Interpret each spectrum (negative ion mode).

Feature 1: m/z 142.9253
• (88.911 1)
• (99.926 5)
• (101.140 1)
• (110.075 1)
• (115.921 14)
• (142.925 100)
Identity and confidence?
Likely formula C3HBrN2 ([M-H]-, ion C3BrN2-). RT = 459 s Energy setting: 40.

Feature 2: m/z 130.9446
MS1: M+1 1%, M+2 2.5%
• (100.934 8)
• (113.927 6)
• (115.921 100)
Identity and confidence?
Reads as inorganic or metal-containing ion. RT = 459 s Energy setting: 40.

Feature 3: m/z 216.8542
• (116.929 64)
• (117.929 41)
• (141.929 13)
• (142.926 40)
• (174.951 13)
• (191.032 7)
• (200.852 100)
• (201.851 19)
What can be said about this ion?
Reads as inorganic or metal-containing ion. RT = 461 s Energy setting: 40.

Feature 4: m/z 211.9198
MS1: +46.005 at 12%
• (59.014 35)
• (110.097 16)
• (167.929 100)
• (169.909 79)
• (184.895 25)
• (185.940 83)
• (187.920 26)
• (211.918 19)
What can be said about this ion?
Reads as inorganic or metal-containing ion. RT = 462 s Energy setting: 40.

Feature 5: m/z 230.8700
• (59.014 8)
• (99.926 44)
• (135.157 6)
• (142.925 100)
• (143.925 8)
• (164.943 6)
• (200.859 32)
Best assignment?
Reads as inorganic or metal-containing ion. RT = 462 s Energy setting: 40.

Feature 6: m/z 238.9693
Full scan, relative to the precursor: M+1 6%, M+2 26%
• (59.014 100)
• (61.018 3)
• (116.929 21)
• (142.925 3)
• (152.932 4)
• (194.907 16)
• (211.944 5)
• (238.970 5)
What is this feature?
Candidate ion formulas, none certain: C6H7O6S2- 0.34. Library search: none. RT = 463 s Energy setting: 40.

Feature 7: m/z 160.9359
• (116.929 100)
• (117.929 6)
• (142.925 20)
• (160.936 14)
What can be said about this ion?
Reads as inorganic or metal-containing ion. RT = 464 s Energy setting: 40.

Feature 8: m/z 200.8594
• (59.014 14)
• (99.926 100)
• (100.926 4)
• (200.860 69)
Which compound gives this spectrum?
Reads as inorganic or metal-containing ion. This scan alone may not settle the call. RT = 467 s Energy setting: 40.

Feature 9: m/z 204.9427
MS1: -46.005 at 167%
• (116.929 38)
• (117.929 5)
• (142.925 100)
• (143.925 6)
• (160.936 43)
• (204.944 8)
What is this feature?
Reads as inorganic or metal-containing ion. RT = 468 s Energy setting: 40.

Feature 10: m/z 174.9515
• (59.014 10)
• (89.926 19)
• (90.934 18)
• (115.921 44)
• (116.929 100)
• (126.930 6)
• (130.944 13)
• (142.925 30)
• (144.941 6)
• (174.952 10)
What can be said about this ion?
Reads as inorganic or metal-containing ion. The spectrum may be mixed. RT = 468 s Energy setting: 40.

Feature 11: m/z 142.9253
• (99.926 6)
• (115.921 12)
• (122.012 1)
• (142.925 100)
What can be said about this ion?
Tentative composition C3BrN2-. This scan alone may not settle the call. RT = 469 s Energy setting: 40.

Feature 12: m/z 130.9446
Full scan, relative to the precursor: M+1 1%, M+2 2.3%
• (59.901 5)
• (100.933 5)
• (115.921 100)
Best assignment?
Reads as inorganic or metal-containing ion. This scan alone may not settle the call. RT = 469 s Energy setting: 40.

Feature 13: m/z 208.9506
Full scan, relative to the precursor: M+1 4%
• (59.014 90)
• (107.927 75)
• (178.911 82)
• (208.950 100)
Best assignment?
Reads as inorganic or metal-containing ion. This scan alone may not settle the call. RT = 470 s Energy setting: 40.

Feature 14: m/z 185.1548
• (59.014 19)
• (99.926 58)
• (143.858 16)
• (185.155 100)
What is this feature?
Tentative composition C11H21O2-. The spectrum may be mixed. RT = 470 s Energy setting: 40.

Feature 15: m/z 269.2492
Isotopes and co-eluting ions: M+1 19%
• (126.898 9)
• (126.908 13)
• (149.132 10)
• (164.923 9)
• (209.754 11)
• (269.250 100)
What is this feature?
Tentative composition C17H33O2-. RT = 472 s Energy setting: 40.

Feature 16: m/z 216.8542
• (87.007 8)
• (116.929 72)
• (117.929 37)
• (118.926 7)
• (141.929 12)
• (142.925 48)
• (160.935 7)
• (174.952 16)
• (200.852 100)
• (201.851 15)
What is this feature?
Reads as inorganic or metal-containing ion. RT = 474 s Energy setting: 40.

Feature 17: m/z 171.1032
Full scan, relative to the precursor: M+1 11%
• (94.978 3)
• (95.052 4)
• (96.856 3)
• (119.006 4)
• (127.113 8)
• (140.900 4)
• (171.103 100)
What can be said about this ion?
Tentative composition C9H15O3-. RT = 475 s Energy setting: 40.

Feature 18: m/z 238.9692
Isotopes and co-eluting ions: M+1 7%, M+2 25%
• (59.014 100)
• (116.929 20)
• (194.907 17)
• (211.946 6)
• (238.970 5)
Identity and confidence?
Candidate ion formulas, none certain: C6H7O6S2- 0.31. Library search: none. RT = 475 s Energy setting: 40.

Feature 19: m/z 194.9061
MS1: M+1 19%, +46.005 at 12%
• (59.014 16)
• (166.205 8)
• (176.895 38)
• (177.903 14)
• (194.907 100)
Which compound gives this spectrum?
Reads as inorganic or metal-containing ion. This scan alone may not settle the call. RT = 476 s Energy setting: 40.

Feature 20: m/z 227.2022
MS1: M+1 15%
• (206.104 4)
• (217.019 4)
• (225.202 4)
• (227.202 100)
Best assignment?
Composition C14H27O2-; not identified further. RT = 477 s Energy setting: 40.

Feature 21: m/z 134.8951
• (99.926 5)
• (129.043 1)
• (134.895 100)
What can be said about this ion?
Reads as inorganic or metal-containing ion. This scan alone may not settle the call. RT = 477 s Energy setting: 40.

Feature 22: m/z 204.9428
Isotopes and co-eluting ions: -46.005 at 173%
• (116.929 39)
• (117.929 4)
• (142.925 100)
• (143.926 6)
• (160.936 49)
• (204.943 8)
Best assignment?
Reads as inorganic or metal-containing ion. RT = 478 s Energy setting: 40.

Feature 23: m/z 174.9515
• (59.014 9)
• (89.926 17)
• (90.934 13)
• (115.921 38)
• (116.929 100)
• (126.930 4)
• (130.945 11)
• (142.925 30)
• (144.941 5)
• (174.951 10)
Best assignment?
Reads as inorganic or metal-containing ion. The spectrum may be mixed. RT = 478 s Energy setting: 40.

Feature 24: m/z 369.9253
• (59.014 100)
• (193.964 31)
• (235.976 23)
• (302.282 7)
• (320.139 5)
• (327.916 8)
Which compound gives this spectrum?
Reads as inorganic or metal-containing ion. RT = 479 s Energy setting: 40.

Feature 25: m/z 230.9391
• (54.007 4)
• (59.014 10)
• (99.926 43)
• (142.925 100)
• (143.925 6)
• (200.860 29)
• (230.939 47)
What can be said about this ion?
Reads as inorganic or metal-containing ion. The spectrum may be mixed. RT = 479 s Energy setting: 40.

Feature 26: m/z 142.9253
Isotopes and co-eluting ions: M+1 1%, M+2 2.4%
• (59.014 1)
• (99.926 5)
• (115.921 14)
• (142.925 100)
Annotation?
Tentative composition C3BrN2-. This scan alone may not settle the call. RT = 479 s Energy setting: 40.

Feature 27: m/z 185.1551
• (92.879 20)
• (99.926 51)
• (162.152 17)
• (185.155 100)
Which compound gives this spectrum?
Composition C11H21O2-; not identified further. The spectrum may be mixed. RT = 481 s Energy setting: 40.

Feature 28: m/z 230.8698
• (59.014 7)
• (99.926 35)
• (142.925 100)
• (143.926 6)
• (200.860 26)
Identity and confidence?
Reads as inorganic or metal-containing ion. RT = 482 s Energy setting: 40.

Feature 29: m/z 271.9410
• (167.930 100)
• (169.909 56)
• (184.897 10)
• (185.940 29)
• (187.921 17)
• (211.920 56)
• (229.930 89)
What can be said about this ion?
Reads as inorganic or metal-containing ion. RT = 483 s Energy setting: 40.

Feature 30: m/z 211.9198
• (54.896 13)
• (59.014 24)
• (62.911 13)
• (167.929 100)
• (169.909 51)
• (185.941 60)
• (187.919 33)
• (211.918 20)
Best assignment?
Reads as inorganic or metal-containing ion. RT = 484 s Energy setting: 40.

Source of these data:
Species: Mus musculus
MS platform: Thermo Q Exactive HF hybrid Orbitrap
Genotype: wild type
Material: anterior cingulate cortex
Strain: FVB129 (wild-type control for FMR1)
This injection: treatment: WT; chromatography: Reversed phase; Thermo Hypersil GOLD aQ (100 x 2.1mm,1.9um); sample source: Anterior Cingulate Cortex
Title: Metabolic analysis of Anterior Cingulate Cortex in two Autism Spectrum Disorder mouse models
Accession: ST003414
